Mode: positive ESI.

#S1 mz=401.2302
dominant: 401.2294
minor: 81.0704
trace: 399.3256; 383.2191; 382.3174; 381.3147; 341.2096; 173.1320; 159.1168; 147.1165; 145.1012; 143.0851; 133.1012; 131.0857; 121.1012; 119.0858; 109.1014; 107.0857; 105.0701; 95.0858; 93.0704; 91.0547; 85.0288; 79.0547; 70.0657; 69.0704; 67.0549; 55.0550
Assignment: Mass differences fit H2O to 383.2191, C2H4O2 to 341.2096. By mass alone: 159.1168 C12H15+, 147.1165 C11H15+, 145.1012 C11H13+, 143.0851 C11H11+, 133.1012 C10H13+, 131.0857 C10H11+, 121.1012 C9H13+, 119.0858 C9H11+, 109.1014 C8H13+, 107.0857 C8H11+, 105.0701 C8H9+, 95.0858 C7H11+, 93.0704 C7H9+, 91.0547 C7H7+, 85.0288 C4H5O2+, 81.0704 C6H9+, 79.0547 C6H7+, 70.0657 C4H8N+, 69.0704 C5H9+, 67.0549 C5H7+, 55.0550 C4H7+. No confident formula. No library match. tR 162 s.

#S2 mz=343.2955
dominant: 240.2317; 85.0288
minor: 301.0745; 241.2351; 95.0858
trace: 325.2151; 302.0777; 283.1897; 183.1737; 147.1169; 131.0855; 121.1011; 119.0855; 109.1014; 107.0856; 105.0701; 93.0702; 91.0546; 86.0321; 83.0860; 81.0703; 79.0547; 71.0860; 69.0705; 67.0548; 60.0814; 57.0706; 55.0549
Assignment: Ion formula C19H39N2O3+; adduct and structure open. A better scan would help confirm this. Estimated probability 0.98. tR 162 s.
Peak formulas, by exact mass: 55.0549: C4H7+ | 57.0706: C4H9+ | 60.0814: C3H10N+ | 67.0548: C5H7+ | 69.0705: C5H9+ | 71.0860: C5H11+ | 79.0547: C6H7+ | 81.0703: C6H9+ | 83.0860: C6H11+ | 85.0288: C4H5O2+ | 91.0546: C7H7+ | 93.0702: C7H9+ | 95.0858: C7H11+ | 105.0701: C8H9+ | 107.0856: C8H11+ | 109.1014: C8H13+ | 121.1011: C9H13+ | 240.2317: C15H30NO+
Structure candidates for C19H38N2O3 [M+H]+, most likely first: 0.30 Lauramidopropyl betaine, CCCCCCCCCCCC(=O)NCCC[N+](C)(C)CC(=O)[O-] | 0.70 other

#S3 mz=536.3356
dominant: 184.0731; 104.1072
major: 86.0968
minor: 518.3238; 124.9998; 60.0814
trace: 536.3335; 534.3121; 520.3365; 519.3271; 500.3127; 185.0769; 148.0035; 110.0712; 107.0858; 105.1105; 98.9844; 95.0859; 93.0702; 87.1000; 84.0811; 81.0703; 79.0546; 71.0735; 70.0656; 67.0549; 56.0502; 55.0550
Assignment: C26H51NO8P+; most likely C26H50NO8P as [M+H]+. No structure assigned. Estimated probability 0.97. tR 162 s.
Peak formulas, by exact mass: 60.0814: C3H10N+ | 86.0968: C5H12N+ | 104.1072: C5H14NO+ | 124.9998: C2H6O4P+ | 184.0731: C5H15NO4P+ | 518.3238: C26H49NO7P+ (H2O lost) | 536.3335: C26H51NO8P+ precursor

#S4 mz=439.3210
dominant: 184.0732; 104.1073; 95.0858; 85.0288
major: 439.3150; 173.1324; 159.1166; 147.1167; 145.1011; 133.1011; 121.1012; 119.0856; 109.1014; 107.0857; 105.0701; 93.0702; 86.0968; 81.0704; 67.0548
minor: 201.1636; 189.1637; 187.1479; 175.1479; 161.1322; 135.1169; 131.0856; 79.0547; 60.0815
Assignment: By mass alone: 173.1324 C13H17+, 161.1322 C12H17+, 159.1166 C12H15+, 147.1167 C11H15+, 145.1011 C11H13+, 135.1169 C10H15+, 133.1011 C10H13+, 131.0856 C10H11+, 121.1012 C9H13+, 119.0856 C9H11+, 109.1014 C8H13+, 107.0857 C8H11+, 105.0701 C8H9+, 104.1073 C5H14NO+, 95.0858 C7H11+, 93.0702 C7H9+, 86.0968 C5H12N+, 85.0288 C4H5O2+, 81.0704 C6H9+, 79.0547 C6H7+, 67.0548 C5H7+, 60.0815 C3H10N+. No confident formula. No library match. tR 162 s.

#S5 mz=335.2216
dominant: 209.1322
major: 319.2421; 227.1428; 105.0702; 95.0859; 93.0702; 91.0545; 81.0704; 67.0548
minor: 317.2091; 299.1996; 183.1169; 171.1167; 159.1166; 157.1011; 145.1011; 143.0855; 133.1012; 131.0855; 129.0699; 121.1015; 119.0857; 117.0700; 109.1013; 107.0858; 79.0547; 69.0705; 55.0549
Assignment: Ion formula probably C20H31O4+. Estimated probability 0.80. tR 163 s.
Peak formulas, by exact mass: 55.0549: C4H7+ | 67.0548: C5H7+ | 69.0705: C5H9+ | 79.0547: C6H7+ | 81.0704: C6H9+ | 91.0545: C7H7+ | 93.0702: C7H9+ | 95.0859: C7H11+ | 105.0702: C8H9+ | 107.0858: C8H11+ | 109.1013: C8H13+ | 117.0700: C9H9+ | 119.0857: C9H11+ | 121.1015: C9H13+ | 129.0699: C10H9+ | 131.0855: C10H11+ | 133.1012: C10H13+ | 143.0855: C11H11+ | 145.1011: C11H13+ | 157.1011: C12H13+ | 159.1166: C12H15+ | 171.1167: C13H15+ | 183.1169: C14H15+

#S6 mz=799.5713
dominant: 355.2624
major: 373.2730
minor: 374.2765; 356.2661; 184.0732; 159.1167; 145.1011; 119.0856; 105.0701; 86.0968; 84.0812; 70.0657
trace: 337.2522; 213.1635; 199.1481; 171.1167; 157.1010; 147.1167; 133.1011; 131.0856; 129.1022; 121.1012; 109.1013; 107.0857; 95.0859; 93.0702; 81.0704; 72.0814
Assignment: By mass alone: 171.1167 C13H15+, 159.1167 C12H15+, 157.1010 C12H13+, 147.1167 C11H15+, 145.1011 C11H13+, 133.1011 C10H13+, 131.0856 C10H11+, 119.0856 C9H11+, 109.1013 C8H13+, 107.0857 C8H11+, 105.0701 C8H9+, 95.0859 C7H11+, 93.0702 C7H9+, 86.0968 C5H12N+, 84.0812 C5H10N+, 81.0704 C6H9+, 72.0814 C4H10N+, 70.0657 C4H8N+. No confident formula. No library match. tR 163 s.

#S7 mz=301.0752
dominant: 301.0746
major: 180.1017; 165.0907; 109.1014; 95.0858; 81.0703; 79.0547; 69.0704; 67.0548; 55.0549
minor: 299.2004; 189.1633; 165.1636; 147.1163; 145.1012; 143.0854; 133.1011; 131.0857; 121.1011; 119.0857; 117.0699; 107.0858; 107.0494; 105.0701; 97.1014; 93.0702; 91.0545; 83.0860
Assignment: By mass alone: 145.1012 C11H13+, 143.0854 C11H11+, 133.1011 C10H13+, 131.0857 C10H11+, 121.1011 C9H13+, 119.0857 C9H11+, 117.0699 C9H9+, 109.1014 C8H13+, 107.0858 C8H11+, 107.0494 C7H7O+, 105.0701 C8H9+, 97.1014 C7H13+, 95.0858 C7H11+, 93.0702 C7H9+, 91.0545 C7H7+, 83.0860 C6H11+, 81.0703 C6H9+, 79.0547 C6H7+, 69.0704 C5H9+, 67.0548 C5H7+, 55.0549 C4H7+. Tentative formulas, best first: C14H13N4O2S+ 0.50. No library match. tR 164 s.

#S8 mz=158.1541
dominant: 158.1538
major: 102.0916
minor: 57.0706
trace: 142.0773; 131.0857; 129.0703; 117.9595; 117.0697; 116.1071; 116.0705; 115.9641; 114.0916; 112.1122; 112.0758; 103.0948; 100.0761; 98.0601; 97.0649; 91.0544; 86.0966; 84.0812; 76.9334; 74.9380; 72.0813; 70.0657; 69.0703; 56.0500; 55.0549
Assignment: C9H20NO+; most likely C9H19NO as [M+H]+. No structure assigned. Estimated probability 0.86. tR 164 s.
Peak formulas, by exact mass: 55.0549: C4H7+ | 57.0706: C4H9+ | 69.0703: C5H9+ (C4H11NO lost) | 70.0657: C4H8N+ (C5H12O lost) | 72.0813: C4H10N+ (C5H10O lost) | 102.0916: C5H12NO+ (C4H8 lost) | 112.1122: C7H14N+ (C2H6O lost) | 114.0916: C6H12NO+ (C3H8 lost) | 158.1538: C9H20NO+ precursor

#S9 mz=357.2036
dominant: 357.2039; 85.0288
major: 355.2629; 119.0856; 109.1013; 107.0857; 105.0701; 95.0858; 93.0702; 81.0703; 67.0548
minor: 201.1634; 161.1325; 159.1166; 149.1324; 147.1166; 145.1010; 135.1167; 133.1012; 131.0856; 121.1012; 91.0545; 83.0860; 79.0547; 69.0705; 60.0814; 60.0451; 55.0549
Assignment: Ion formula probably C20H30NaO4+. Estimated probability 0.62. tR 166 s.
Peak formulas, by exact mass: 55.0549: C4H7+ | 67.0548: C5H7+ | 69.0705: C5H9+ | 79.0547: C6H7+ | 81.0703: C6H9+ | 83.0860: C6H11+ | 85.0288: C4H5O2+ | 91.0545: C7H7+ | 93.0702: C7H9+ | 95.0858: C7H11+ | 105.0701: C8H9+ | 107.0857: C8H11+ | 109.1013: C8H13+ | 119.0856: C9H11+ | 121.1012: C9H13+ | 131.0856: C10H11+ | 133.1012: C10H13+ | 135.1167: C10H15+ | 145.1010: C11H13+ | 147.1166: C11H15+ | 149.1324: C11H17+ | 159.1166: C12H15+ | 161.1325: C12H17+ | 201.1634: C15H21+ | 357.2039: C20H30NaO4+ precursor

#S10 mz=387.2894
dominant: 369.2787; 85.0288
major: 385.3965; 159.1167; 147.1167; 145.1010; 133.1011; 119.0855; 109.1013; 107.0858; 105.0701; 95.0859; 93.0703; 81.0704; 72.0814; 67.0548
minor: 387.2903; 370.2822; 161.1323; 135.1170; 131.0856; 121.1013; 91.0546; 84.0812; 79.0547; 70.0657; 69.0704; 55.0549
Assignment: Mass differences fit H2O to 369.2787. By mass alone: 161.1323 C12H17+, 159.1167 C12H15+, 147.1167 C11H15+, 145.1010 C11H13+, 135.1170 C10H15+, 133.1011 C10H13+, 131.0856 C10H11+, 121.1013 C9H13+, 119.0855 C9H11+, 109.1013 C8H13+, 107.0858 C8H11+, 105.0701 C8H9+, 95.0859 C7H11+, 93.0703 C7H9+, 91.0546 C7H7+, 85.0288 C4H5O2+, 84.0812 C5H10N+, 81.0704 C6H9+, 79.0547 C6H7+, 72.0814 C4H10N+, 70.0657 C4H8N+, 69.0704 C5H9+, 67.0548 C5H7+, 55.0549 C4H7+. No confident formula. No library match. tR 167 s.

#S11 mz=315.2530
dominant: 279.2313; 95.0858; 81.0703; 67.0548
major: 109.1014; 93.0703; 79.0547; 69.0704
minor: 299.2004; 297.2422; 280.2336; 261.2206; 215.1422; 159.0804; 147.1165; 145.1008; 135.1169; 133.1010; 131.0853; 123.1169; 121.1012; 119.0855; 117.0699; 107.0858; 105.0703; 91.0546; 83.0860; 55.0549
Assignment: Tentatively the lipid FA 18:1;O2 (C18H34O4, [M+H]+). Estimated probability 0.53. tR 167 s.
Peak formulas, by exact mass: 55.0549: C4H7+ | 67.0548: C5H7+ | 69.0704: C5H9+ | 79.0547: C6H7+ | 81.0703: C6H9+ | 83.0860: C6H11+ | 91.0546: C7H7+ | 93.0703: C7H9+ | 95.0858: C7H11+ | 105.0703: C8H9+ | 107.0858: C8H11+ | 109.1014: C8H13+ | 117.0699: C9H9+ | 119.0855: C9H11+ | 121.1012: C9H13+ | 123.1169: C9H15+ | 131.0853: C10H11+ | 133.1010: C10H13+ | 135.1169: C10H15+ | 145.1008: C11H13+ | 147.1165: C11H15+ | 261.2206: C18H29O+ (3 H2O lost) | 279.2313: C18H31O2+ (2 H2O lost) | 297.2422: C18H33O3+ (H2O lost)

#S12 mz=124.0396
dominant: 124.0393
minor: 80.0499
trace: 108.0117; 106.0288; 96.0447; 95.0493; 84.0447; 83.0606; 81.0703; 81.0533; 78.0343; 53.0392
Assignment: Likely nicotinic acid, O=C(O)c1cccnc1 (C6H5NO2, [M+H]+). Estimated probability 0.73. tR 168 s.
Peak formulas, by exact mass: 78.0343: C5H4N+ (CH2O2 lost) | 80.0499: C5H6N+ (CO2 lost) | 96.0447: C5H6NO+ (CO lost) | 106.0288: C6H4NO+ (H2O lost) | 124.0393: C6H6NO2+ precursor
Structure candidates for C6H5NO2 [M+H]+, most likely first: 0.73 nicotinic acid, O=C(O)c1cccnc1 | 0.07 Isonicotinic acid, O=C(O)c1ccncc1 | 0.03 1,4-dihydrofuro[3,4-b]pyrrol-6-one, O=C1OCc2cc[nH]c21 | 0.17 other

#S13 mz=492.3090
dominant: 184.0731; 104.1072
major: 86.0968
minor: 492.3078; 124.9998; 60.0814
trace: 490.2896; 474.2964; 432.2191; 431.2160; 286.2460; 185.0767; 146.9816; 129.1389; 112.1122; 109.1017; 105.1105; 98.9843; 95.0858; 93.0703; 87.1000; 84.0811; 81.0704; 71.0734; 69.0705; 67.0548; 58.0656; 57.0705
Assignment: Tentatively the lipid LPC 16:2 (C24H46NO7P, [M+H]+). Estimated probability 0.65. tR 168 s.
Peak formulas, by exact mass: 60.0814: C3H10N+ | 81.0704: C6H9+ | 86.0968: C5H12N+ | 104.1072: C5H14NO+ | 124.9998: C2H6O4P+ | 184.0731: C5H15NO4P+ | 492.3078: C24H47NO7P+ precursor

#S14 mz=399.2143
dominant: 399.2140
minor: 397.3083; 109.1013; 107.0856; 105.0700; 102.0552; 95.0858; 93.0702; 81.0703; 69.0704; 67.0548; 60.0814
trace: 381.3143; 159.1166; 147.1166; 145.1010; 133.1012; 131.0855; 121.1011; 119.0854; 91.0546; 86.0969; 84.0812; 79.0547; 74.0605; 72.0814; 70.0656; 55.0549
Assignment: By mass alone: 159.1166 C12H15+, 147.1166 C11H15+, 145.1010 C11H13+, 133.1012 C10H13+, 131.0855 C10H11+, 121.1011 C9H13+, 119.0854 C9H11+, 109.1013 C8H13+, 107.0856 C8H11+, 105.0700 C8H9+, 102.0552 C4H8NO2+, 95.0858 C7H11+, 93.0702 C7H9+, 91.0546 C7H7+, 86.0969 C5H12N+, 84.0812 C5H10N+, 81.0703 C6H9+, 79.0547 C6H7+, 74.0605 C3H8NO+, 72.0814 C4H10N+, 70.0656 C4H8N+, 69.0704 C5H9+, 67.0548 C5H7+, 60.0814 C3H10N+, 55.0549 C4H7+. No confident formula. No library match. tR 168 s.

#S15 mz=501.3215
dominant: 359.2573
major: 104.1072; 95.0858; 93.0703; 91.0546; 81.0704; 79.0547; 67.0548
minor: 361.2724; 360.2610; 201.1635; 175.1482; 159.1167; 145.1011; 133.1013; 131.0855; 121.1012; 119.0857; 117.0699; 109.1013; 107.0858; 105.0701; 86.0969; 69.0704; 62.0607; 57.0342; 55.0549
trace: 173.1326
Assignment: By mass alone: 173.1326 C13H17+, 159.1167 C12H15+, 145.1011 C11H13+, 133.1013 C10H13+, 131.0855 C10H11+, 121.1012 C9H13+, 119.0857 C9H11+, 117.0699 C9H9+, 109.1013 C8H13+, 107.0858 C8H11+, 105.0701 C8H9+, 104.1072 C5H14NO+, 95.0858 C7H11+, 93.0703 C7H9+, 91.0546 C7H7+, 86.0969 C5H12N+, 81.0704 C6H9+, 79.0547 C6H7+, 69.0704 C5H9+, 67.0548 C5H7+, 62.0607 C2H8NO+, 57.0342 C3H5O+, 55.0549 C4H7+. No confident formula. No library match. tR 169 s.

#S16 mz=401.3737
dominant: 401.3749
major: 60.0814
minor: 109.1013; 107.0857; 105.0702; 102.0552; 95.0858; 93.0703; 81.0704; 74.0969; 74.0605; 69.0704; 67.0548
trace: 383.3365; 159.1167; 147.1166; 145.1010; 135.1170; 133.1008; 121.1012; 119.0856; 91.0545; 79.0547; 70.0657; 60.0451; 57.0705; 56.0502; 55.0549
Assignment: Tentative formulas, best first: C23H49N2O3+ 0.67. Top candidate: [M+H]+ of C23H48N2O3. If C23H49N2O3+: peaks explained: 159.1167 C12H15+, 147.1166 C11H15+, 145.1010 C11H13+, 135.1170 C10H15+, 133.1008 C10H13+, 121.1012 C9H13+, 119.0856 C9H11+, 109.1013 C8H13+, 107.0857 C8H11+, 105.0702 C8H9+, 102.0552 C4H8NO2+, 95.0858 C7H11+, 93.0703 C7H9+, 91.0545 C7H7+, 81.0704 C6H9+, 79.0547 C6H7+, 74.0969 C4H12N+, 74.0605 C3H8NO+, 70.0657 C4H8N+, 69.0704 C5H9+, 67.0548 C5H7+, 60.0814 C3H10N+, 60.0451 C2H6NO+, 57.0705 C4H9+, 56.0502 C3H6N+, 55.0549 C4H7+. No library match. tR 170 s.

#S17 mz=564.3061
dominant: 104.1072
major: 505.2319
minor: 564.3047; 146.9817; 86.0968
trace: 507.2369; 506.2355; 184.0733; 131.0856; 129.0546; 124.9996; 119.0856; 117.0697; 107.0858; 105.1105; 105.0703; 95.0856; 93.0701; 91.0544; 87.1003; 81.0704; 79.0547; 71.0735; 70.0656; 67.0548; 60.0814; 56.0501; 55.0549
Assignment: Tentatively the lipid LPC 20:5 (C28H48NO7P, [M+Na]+). Estimated probability 0.50. tR 171 s.
Peak formulas, by exact mass: 60.0814: C3H10N+ | 67.0548: C5H7+ | 86.0968: C5H12N+ | 91.0544: C7H7+ | 104.1072: C5H14NO+ | 146.9817: C2H5NaO4P+ | 505.2319: C25H39NaO7P+ (C3H9N lost) | 564.3047: C28H48NNaO7P+ precursor

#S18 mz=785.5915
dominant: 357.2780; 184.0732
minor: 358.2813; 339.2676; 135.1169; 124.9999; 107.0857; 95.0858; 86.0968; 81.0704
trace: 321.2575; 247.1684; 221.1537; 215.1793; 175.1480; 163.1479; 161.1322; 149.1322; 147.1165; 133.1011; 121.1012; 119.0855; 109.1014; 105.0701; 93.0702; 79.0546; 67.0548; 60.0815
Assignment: By mass alone: 161.1322 C12H17+, 149.1322 C11H17+, 147.1165 C11H15+, 135.1169 C10H15+, 133.1011 C10H13+, 121.1012 C9H13+, 119.0855 C9H11+, 109.1014 C8H13+, 107.0857 C8H11+, 105.0701 C8H9+, 95.0858 C7H11+, 93.0702 C7H9+, 86.0968 C5H12N+, 81.0704 C6H9+, 67.0548 C5H7+, 60.0815 C3H10N+. No confident formula. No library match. tR 172 s.

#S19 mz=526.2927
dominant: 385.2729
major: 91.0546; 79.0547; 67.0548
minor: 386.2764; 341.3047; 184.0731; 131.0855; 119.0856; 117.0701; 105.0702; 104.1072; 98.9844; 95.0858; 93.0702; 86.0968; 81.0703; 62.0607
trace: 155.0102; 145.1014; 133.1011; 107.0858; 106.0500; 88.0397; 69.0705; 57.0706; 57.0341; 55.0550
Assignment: Ion formula C27H45NO7P+; adduct and structure open. Estimated probability 1.00. tR 173 s.
Peak formulas, by exact mass: 55.0550: C4H7+ | 57.0341: C3H5O+ | 57.0706: C4H9+ | 62.0607: C2H8NO+ | 67.0548: C5H7+ | 69.0705: C5H9+ | 79.0547: C6H7+ | 81.0703: C6H9+ | 86.0968: C5H12N+ | 88.0397: C3H6NO2+ | 91.0546: C7H7+ | 93.0702: C7H9+ | 95.0858: C7H11+ | 98.9844: H4O4P+ | 104.1072: C5H14NO+ | 105.0702: C8H9+ | 106.0500: C3H8NO3+ | 107.0858: C8H11+ | 117.0701: C9H9+ | 119.0856: C9H11+ | 131.0855: C10H11+ | 133.1011: C10H13+ | 145.1014: C11H13+ | 155.0102: C3H8O5P+ | 184.0731: C5H15NO4P+ | 341.3047: C21H41O3+

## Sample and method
Organism or sample type: Mus musculus
Acquired on: Q Exactive Plus
Preparation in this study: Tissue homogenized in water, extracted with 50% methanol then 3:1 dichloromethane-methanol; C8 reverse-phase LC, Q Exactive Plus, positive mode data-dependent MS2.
Run details: health: acute Chagas disease (T. cruzi infected); time: 10 days of treatment; treatment: carnitine; material: large intestine tissue; intestine segment position: A
Data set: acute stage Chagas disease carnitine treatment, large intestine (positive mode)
